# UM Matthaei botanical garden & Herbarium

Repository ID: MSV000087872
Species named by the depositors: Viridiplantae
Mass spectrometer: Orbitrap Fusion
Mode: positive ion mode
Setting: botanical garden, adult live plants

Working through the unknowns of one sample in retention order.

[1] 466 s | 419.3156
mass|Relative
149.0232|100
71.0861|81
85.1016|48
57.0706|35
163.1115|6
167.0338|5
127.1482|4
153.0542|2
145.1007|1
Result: Candidate ion formulas, none certain: C26H43O4+ (score 0.88, explains 86%). If right, neutral C26H42O4, [M+H]+. If C26H43O4+: fragment formulas: 167.0338 C8H7O4+, 163.1115 C11H15O+, 149.0232 C8H5O3+, 85.1016 C6H13+, 71.0861 C5H11+, 57.0706 C4H9+. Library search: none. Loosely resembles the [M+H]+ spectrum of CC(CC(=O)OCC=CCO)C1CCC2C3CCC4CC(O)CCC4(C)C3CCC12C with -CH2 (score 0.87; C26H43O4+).

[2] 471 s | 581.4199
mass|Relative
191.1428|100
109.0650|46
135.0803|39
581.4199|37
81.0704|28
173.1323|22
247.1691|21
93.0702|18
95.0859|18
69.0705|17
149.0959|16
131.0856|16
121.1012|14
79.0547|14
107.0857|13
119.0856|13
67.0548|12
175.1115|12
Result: Candidate ion formulas, none certain: C37H57O5+ (score 0.80, explains 96%). If C37H57O5+: main product ions: 247.1691 C16H23O2+, 191.1428 C13H19O+, 175.1115 C12H15O+, 173.1323 C13H17+, 149.0959 C10H13O+, 135.0803 C9H11O+, 131.0856 C10H11+, 121.1012 C9H13+, 119.0856 C9H11+, 109.0650 C7H9O+, 107.0857 C8H11+, 95.0859 C7H11+, 93.0702 C7H9+, 81.0704 C6H9+, 79.0547 C6H7+, 69.0705 C5H9+, 67.0548 C5H7+. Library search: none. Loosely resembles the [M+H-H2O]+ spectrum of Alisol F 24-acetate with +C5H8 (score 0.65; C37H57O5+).

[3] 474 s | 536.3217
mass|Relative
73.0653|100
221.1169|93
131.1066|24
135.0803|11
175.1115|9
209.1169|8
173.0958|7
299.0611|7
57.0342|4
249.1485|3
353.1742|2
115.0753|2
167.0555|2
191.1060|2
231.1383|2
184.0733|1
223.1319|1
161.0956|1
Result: Candidate ion formulas, none certain: C29H46NO8+ (score 0.80, explains 85%). If C29H46NO8+: assigned ions: 221.1169 C13H17O3+, 209.1169 C12H17O3+, 175.1115 C12H15O+, 173.0958 C12H13O+, 135.0803 C9H11O+, 131.1066 C7H15O2+, 73.0653 C4H9O+. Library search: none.

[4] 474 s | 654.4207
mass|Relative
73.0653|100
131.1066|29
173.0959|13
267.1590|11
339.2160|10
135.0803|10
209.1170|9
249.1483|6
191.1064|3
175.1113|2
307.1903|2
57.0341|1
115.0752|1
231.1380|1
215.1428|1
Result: Candidate ion formulas, none certain: C35H60NO10+ (score 0.80, explains 100%). If right, neutral C35H56O10, [M+NH4]+. If C35H60NO10+: main product ions: 339.2160 C19H31O5+, 267.1590 C15H23O4+, 249.1483 C15H21O3+, 209.1170 C12H17O3+, 173.0959 C12H13O+, 135.0803 C9H11O+, 131.1066 C7H15O2+, 73.0653 C4H9O+. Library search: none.

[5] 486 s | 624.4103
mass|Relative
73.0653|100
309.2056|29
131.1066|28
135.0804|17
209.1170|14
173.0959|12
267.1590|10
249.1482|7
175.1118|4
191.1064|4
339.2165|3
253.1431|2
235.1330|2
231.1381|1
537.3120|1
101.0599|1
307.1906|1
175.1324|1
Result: Candidate ion formulas, none certain: C34H58NO9+ (score 0.79, explains 98%). If right, neutral C34H54O9, [M+NH4]+. If C34H58NO9+: main product ions: 309.2056 C18H29O4+, 267.1590 C15H23O4+, 249.1482 C15H21O3+, 209.1170 C12H17O3+, 173.0959 C12H13O+, 135.0804 C9H11O+, 131.1066 C7H15O2+, 73.0653 C4H9O+. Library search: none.

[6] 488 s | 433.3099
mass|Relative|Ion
85.0652|100|C5H9O+
59.0499|45|C3H7O+
119.0856|40|C9H11+
151.1116|38|C10H15O+
125.0961|31|C8H13O+
145.1011|24|C11H13+
121.1013|21|C9H13+
157.1011|20|C12H13+
137.0959|20|C9H13O+
133.1011|19|C10H13+
171.1166|18|C13H15+
107.0858|18|C8H11+
183.1167|16|C14H15+
209.1321|15|C16H17+
159.1165|13|C12H15+
111.0806|13|C7H11O+
109.1014|13|C8H13+
95.0859|12|C7H11+
Result: Best ion formula, uncertain: C30H41O2+. Confidence 0.81.
Candidates for C30H42O3 [M+H-H2O]+, with the chance of each: CC(C=CC=C(C)C=CC1=C(C)CC(O)CC1(C)C)=CC=CC=C(C)C=CC(=O)C(C)(C)O 0.06 | CC(C=CC=C(C)C=CC12OC1(C)CC(O)CC2(C)C)=CC=CC=C(C)C=CC=C(C)CO (in silico) 0.05 | not listed 0.89

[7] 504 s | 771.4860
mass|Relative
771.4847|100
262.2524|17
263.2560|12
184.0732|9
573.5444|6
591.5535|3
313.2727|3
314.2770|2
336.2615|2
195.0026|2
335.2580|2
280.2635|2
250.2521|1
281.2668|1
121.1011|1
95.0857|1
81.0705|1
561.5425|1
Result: By mass alone: 121.1011 C9H13+, 95.0857 C7H11+, 81.0705 C6H9+. No confident formula. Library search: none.
